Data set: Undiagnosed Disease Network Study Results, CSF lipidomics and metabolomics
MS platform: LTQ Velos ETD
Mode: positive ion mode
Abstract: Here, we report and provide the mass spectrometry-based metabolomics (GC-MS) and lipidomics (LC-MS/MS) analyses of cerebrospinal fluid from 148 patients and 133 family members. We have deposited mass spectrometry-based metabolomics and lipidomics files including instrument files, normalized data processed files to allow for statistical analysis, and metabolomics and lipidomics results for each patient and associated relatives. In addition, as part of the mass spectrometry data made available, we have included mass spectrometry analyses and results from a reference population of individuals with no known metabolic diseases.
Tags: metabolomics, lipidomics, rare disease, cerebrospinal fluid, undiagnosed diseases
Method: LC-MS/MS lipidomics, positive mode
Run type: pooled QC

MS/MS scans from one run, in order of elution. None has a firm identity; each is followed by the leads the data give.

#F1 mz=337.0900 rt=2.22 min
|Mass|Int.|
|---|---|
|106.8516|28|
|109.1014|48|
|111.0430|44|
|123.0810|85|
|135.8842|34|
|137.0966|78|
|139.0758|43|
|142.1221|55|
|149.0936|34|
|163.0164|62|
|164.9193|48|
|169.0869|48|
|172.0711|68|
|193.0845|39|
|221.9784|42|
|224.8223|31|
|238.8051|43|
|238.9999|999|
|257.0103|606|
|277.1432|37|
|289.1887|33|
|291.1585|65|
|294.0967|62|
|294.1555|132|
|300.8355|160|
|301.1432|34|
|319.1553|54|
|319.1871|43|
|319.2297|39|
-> Small ions: 137.0966 C9H13O+, 123.0810 C8H11O+.

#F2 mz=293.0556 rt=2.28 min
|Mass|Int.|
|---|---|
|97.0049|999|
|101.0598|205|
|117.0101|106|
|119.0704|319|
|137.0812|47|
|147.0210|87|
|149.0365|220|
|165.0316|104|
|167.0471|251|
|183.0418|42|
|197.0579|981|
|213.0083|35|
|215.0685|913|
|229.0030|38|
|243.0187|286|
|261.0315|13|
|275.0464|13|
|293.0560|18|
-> Small ions: 119.0704 C5H11O3+, 101.0598 C5H9O2+. Candidate ion formulas, none certain: C7H19O8P2+ 0.44.

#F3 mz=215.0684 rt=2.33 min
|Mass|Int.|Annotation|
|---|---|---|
|97.0049|999|CH6O3P+|
|101.0597|215|C5H9O2+|
|119.0704|382|C5H11O3+ (loss of CH5O3P)|
|137.0811|93||
|165.0314|62|C5H10O4P+ (loss of CH6O2)|
|168.0774|12||
|215.0685|118|C6H16O6P+ precursor|
-> Best ion formula, uncertain: C6H16O6P+. Likely class: Organic phosphonic acids and derivatives.

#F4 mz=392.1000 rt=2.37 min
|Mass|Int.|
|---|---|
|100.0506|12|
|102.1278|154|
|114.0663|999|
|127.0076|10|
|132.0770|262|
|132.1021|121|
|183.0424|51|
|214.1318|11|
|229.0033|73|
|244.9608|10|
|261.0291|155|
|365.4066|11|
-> Small ions: 132.1021 C6H14NO2+, 114.0663 C4H8N3O+, 102.1278 C6H16N+. Candidate ion formulas, none certain: C14H19N5NaO5S+ 0.22.

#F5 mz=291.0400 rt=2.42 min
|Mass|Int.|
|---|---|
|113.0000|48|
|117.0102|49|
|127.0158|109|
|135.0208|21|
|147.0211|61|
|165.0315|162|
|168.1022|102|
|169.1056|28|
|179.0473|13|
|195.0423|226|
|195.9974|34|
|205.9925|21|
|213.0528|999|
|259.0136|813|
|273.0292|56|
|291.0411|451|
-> Likely metal adduct ion.

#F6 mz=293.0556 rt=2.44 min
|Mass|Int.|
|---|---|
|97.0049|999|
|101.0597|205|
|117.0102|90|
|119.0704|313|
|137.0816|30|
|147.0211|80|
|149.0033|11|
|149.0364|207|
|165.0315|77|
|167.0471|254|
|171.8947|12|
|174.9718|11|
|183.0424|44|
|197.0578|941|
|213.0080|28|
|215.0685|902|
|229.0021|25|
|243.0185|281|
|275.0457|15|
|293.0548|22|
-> Small ions: 119.0704 C5H11O3+, 101.0597 C5H9O2+. Candidate ion formulas, none certain: C7H19O8P2+ 0.47.

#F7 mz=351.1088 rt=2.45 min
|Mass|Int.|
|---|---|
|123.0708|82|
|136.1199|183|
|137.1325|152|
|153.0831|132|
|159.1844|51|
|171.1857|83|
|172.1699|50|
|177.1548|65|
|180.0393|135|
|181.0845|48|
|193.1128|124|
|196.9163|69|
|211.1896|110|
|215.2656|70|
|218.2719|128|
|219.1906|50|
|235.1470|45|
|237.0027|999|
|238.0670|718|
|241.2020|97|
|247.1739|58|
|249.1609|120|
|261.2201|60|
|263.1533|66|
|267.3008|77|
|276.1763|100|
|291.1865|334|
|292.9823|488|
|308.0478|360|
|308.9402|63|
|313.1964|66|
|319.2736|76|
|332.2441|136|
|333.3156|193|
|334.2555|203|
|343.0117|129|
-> Small ions: 137.1325 C10H17+.

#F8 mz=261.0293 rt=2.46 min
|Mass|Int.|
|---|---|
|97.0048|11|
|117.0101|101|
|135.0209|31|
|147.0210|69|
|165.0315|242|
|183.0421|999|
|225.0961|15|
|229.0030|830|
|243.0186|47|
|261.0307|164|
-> Likely metal adduct ion.

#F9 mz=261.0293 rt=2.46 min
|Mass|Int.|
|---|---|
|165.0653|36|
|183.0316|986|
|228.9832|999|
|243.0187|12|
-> Likely metal adduct ion. This scan alone may not settle the call.

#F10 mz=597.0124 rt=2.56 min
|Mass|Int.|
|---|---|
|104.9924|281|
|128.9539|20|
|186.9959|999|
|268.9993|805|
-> Reads as salt cluster ion (C14H21O14Na8+).

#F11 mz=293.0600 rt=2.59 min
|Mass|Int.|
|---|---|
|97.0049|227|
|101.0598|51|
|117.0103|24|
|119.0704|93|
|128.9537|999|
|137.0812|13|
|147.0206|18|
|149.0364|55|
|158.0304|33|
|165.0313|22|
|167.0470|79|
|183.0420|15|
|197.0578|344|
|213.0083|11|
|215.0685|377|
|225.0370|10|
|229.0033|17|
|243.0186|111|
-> Small ions: 101.0598 C5H9O2+.

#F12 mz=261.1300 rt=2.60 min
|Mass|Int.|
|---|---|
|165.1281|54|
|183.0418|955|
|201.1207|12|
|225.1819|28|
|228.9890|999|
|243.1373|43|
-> Best ion formula, uncertain: C10H22NaO6+. This ion alone may not settle the call. Some main peaks are unassigned, so the spectrum may be mixed.

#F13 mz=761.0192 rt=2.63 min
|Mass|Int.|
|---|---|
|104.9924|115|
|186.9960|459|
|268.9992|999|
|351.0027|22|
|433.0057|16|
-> Reads as salt cluster ion (C18H27O18Na10+).

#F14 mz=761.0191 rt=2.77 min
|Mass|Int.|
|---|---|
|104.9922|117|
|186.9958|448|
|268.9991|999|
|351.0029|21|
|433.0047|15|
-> Reads as salt cluster ion (C18H27O18Na10+).

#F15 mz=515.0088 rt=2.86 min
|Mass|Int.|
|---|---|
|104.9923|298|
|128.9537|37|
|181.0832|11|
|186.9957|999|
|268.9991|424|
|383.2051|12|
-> Candidate ion formulas, none certain: C10H21NaO18PS+ 0.09.

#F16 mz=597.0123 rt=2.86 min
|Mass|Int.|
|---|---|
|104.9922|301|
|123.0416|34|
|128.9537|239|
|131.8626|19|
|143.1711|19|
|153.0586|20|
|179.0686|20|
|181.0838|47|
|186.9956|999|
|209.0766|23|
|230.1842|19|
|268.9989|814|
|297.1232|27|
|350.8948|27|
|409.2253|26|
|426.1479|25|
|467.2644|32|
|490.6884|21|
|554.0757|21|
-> Reads as salt cluster ion (C14H21O14Na8+).
